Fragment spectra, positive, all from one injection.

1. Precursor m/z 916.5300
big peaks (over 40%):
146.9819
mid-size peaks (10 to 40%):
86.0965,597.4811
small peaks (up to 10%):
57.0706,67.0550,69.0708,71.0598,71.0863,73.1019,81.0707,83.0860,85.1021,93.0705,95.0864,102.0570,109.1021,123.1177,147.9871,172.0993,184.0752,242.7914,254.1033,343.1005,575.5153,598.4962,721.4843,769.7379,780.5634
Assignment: By mass alone: 95.0864 C7H11+, 86.0965 C5H12N+, 81.0707 C6H9+, 67.0550 C5H7+, 57.0706 C4H9+. It comes off at 435 s.

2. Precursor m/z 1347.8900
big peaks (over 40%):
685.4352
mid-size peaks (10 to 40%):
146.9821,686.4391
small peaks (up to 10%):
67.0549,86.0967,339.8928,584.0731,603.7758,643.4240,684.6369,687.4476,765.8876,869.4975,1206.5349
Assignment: Best ion formula, uncertain: C84H126NaO8P2+. This ion alone may not settle the call. Much of the strong signal is not assigned to this ion. It comes off at 435 s.

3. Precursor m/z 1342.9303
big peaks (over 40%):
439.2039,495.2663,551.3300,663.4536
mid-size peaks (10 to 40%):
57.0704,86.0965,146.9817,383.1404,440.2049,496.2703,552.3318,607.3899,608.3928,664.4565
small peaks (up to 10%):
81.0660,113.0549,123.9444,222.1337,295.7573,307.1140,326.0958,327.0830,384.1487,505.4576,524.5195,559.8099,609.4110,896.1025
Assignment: Composition C84H130NO8P2+; not identified further. This ion alone may not settle the call. It comes off at 436 s.

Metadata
Organism: Homo sapiens
Acquired on: Q Exactive
Preparation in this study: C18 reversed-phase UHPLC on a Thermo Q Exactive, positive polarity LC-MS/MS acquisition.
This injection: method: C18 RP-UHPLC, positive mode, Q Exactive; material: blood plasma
Dataset: ONR HumanStudy
Keywords: Sleep
